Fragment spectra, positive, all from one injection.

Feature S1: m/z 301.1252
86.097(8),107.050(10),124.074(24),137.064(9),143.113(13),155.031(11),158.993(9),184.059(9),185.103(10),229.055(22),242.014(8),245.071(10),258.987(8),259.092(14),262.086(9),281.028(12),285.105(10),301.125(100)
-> By mass alone: 107.050 C7H7O+, 86.097 C5H12N+. Commonly read as 86.097 (leucine or isoleucine immonium), though other structures fit. Eluted at 62 s.

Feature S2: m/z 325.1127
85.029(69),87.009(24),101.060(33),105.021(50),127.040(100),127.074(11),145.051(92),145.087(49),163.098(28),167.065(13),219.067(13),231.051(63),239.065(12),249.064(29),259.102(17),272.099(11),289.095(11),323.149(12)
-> Tentative composition C12H21O10+. Eluted at 67 s.
Fragment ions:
- 231.051: C9H11O7+ (C3H10O3 lost)
- 145.087: C7H13O3+
- 145.051: C6H9O4+
- 127.040: C6H7O3+
- 101.060: C5H9O2+
- 87.009: C3H3O3+
- 85.029: C4H5O2+

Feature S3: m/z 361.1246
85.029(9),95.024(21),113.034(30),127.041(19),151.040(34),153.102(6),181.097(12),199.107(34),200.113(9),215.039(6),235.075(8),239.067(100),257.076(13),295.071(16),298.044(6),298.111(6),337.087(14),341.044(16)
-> By mass alone: 113.034 C4H5N2O2+, 95.024 C4H3N2O+, 85.029 C4H5O2+. Eluted at 65 s.

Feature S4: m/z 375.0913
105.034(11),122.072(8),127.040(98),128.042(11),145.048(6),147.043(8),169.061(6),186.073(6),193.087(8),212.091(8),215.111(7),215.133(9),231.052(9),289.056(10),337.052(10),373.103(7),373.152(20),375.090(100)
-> By mass alone: 169.061 C7H9N2O3+, 127.040 C6H7O3+, 122.072 C6H8N3+. Eluted at 73 s.

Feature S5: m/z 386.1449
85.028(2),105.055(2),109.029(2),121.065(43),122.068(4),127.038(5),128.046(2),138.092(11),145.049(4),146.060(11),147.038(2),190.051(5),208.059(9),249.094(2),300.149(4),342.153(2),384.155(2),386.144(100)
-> C17H24NO9+; most likely C17H23NO9 as [M+H]+. No structure assigned. This scan alone may not settle the call. Eluted at 68 s.
Fragment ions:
- 386.144: C17H24NO9+ precursor
- 190.051: C10H8NO3+
- 146.060: C9H8NO+
- 145.049: C6H9O4+
- 138.092: C8H12NO+
- 121.065: C8H9O+
- 105.055: C4H9O3+
- 85.028: C4H5O2+
Ranked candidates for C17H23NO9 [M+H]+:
- 0.17 NCCc1ccc(OC2OC(COC(=O)CC(=O)O)C(O)C(O)C2O)cc1 (in silico)
- 0.83 other

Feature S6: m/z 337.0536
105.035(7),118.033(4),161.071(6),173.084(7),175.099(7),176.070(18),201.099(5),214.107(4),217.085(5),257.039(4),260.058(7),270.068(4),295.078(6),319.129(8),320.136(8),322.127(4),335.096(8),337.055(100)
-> The ion is C13H14NaO9+. This ion alone may not settle the call. Eluted at 75 s.

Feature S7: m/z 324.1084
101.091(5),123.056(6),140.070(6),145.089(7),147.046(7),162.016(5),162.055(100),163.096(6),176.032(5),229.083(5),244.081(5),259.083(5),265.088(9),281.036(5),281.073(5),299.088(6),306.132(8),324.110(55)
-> Tentative composition C15H18NO7+. Eluted at 76 s.
Fragment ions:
- 324.110: C15H18NO7+ precursor
- 162.055: C9H8NO2+

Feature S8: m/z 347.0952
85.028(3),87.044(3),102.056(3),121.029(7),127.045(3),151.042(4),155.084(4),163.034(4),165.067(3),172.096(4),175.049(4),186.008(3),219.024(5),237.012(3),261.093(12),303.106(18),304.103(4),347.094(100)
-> Tentative composition C12H20NaO10+. This ion alone may not settle the call. Eluted at 59 s.

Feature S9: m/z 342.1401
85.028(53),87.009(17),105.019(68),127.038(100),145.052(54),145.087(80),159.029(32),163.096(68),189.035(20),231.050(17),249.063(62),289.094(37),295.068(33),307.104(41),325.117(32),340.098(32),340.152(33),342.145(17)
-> Tentative composition C12H24NO10+. Eluted at 68 s.

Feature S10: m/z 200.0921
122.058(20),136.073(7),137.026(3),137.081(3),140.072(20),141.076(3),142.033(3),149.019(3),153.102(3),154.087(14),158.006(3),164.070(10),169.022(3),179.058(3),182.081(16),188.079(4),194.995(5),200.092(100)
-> The ion is C9H14NO4+. Eluted at 64 s.

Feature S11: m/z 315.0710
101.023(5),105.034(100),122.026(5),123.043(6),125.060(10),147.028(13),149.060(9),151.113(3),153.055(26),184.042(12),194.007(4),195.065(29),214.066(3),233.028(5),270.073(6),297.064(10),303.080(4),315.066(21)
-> Tentatively 2-benzoyloxy-3,4,5-trihydroxyhexanedioic acid, O=C(OC(C(=O)O)C(O)C(O)C(O)C(=O)O)c1ccccc1 (C13H14O9, [M+H]+). Eluted at 74 s.
Fragment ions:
- 195.065: C10H11O4+
- 153.055: C8H9O3+
- 149.060: C9H9O2+
- 125.060: C7H9O2+
- 105.034: C7H5O+
- 101.023: C4H5O3+
Ranked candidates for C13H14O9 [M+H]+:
- 0.53 2-benzoyloxy-3,4,5-trihydroxyhexanedioic acid, O=C(OC(C(=O)O)C(O)C(O)C(O)C(=O)O)c1ccccc1
- 0.47 other

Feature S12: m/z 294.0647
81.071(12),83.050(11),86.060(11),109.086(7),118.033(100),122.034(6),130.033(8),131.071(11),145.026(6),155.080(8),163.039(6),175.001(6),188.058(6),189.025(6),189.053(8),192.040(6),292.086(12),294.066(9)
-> Tentative composition C10H16NO7S+. Eluted at 76 s.
Fragment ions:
- 294.066: C10H16NO7S+ precursor
- 163.039: C9H7O3+
- 131.071: C6H11O3+
- 130.033: C5H8NOS+
- 118.033: C4H8NOS+
- 86.060: C4H8NO+
- 81.071: C6H9+

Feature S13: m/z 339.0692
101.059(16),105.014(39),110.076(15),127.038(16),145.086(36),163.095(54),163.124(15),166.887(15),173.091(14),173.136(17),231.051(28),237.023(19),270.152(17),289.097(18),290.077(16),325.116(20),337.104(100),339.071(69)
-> Tentative composition C13H16NaO9+. This ion alone may not settle the call. Some main peaks are unassigned, so the spectrum may be mixed. Eluted at 68 s.

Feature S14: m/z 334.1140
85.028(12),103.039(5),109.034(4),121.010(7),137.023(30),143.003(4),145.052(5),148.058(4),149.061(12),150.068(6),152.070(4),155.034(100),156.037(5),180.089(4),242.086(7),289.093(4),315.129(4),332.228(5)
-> Tentative composition C13H20NO9+. Eluted at 65 s.
Fragment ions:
- 289.093: C12H17O8+ (CH3NO lost)
- 155.034: C7H7O4+
- 149.061: C9H9O2+
- 137.023: C7H5O3+
- 103.039: C4H7O3+
- 85.028: C4H5O2+

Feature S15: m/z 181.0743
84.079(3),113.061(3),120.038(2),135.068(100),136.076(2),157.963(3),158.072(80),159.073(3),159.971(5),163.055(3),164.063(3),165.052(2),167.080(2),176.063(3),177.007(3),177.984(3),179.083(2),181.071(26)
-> Precursor loses CH2O2 to 135.068. Eluted at 76 s.

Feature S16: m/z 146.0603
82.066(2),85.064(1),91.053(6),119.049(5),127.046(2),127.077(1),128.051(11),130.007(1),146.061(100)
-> The ion is C9H8NO+. This scan alone may not settle the call. Eluted at 70 s.

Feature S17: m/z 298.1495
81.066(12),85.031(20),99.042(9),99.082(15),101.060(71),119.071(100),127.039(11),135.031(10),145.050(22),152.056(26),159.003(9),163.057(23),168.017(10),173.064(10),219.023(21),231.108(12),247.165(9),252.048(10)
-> By mass alone: 119.071 C5H11O3+, 101.060 C5H9O2+. Formula candidates: C11H24NO8+ (score 0.11, explains 38%). Eluted at 60 s.

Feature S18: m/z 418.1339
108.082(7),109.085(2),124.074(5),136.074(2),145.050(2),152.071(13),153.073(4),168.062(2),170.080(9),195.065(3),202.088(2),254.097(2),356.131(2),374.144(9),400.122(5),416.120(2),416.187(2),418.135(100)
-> Tentative composition C17H24NO11+. This scan alone may not settle the call. Eluted at 58 s.

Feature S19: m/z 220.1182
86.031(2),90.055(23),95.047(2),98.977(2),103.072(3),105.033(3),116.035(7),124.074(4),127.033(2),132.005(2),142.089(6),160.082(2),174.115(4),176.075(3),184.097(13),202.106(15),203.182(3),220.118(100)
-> [M+H]+ of C9H17NO5, probably pantothenic acid, CC(C)(CO)C(O)C(=O)NCCC(=O)O. This scan alone may not settle the call. Eluted at 71 s.
Fragment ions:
- 220.118: C9H18NO5+ precursor
- 184.097: C9H14NO3+ (2 H2O lost)
- 116.035: C4H6NO3+
- 105.033: C7H5O+
- 90.055: C3H8NO2+
Ranked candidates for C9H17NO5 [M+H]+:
- 0.81 pantothenic acid, CC(C)(CO)C(O)C(=O)NCCC(=O)O
- 0.19 other

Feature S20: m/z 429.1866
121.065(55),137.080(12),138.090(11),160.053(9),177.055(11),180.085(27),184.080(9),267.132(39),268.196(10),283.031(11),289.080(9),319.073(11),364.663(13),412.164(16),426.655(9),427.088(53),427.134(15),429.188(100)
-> Tentative composition C19H29N2O9+. This scan alone may not settle the call. Eluted at 60 s.

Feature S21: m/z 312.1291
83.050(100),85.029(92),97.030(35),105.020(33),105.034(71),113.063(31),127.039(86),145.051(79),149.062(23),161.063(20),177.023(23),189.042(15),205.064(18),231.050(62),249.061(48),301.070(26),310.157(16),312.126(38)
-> Tentative composition C11H22NO9+. Eluted at 69 s.
Fragment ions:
- 312.126: C11H22NO9+ precursor
- 249.061: C9H13O8+ (C2H9NO lost)
- 231.050: C9H11O7+ (C2H11NO2 lost)
- 145.051: C6H9O4+
- 127.039: C6H7O3+
- 105.034: C7H5O+
- 105.020: C3H5O4+
- 85.029: C4H5O2+
- 83.050: C5H7O+

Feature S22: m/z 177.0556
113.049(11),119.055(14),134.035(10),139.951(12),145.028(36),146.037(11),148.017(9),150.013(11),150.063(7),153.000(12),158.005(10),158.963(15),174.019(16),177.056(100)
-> Tentative composition C10H9O3+. Possibly formed in the source. Eluted at 60 s.

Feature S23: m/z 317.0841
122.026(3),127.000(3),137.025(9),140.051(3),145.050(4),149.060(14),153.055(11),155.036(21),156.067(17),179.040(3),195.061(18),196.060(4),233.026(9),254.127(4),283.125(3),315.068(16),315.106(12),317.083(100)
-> By mass alone: 153.055 C8H9O3+, 145.050 C6H9O4+. Eluted at 68 s.

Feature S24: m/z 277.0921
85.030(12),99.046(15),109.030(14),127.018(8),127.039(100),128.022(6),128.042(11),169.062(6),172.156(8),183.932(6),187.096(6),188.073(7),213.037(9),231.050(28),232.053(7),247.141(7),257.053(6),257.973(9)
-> Tentative composition C11H17O8+. Eluted at 69 s.
Fragment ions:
- 231.050: C9H11O7+ (C2H6O lost)
- 127.039: C6H7O3+
- 109.030: C6H5O2+
- 85.030: C4H5O2+

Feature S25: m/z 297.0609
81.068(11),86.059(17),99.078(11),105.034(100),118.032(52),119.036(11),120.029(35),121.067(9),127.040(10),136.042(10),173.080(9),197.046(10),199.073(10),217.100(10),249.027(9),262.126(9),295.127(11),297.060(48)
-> Tentative composition C13H13O8+. Eluted at 74 s.

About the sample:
Source: Citrus sinensis
Instrument: maXis 4G
Preparation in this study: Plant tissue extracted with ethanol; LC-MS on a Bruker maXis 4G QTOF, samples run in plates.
This injection: genotype: rootstock: Cleopatra Mandarin; material: Budwood; strain: Temple; hlb disease rating: 4
Title: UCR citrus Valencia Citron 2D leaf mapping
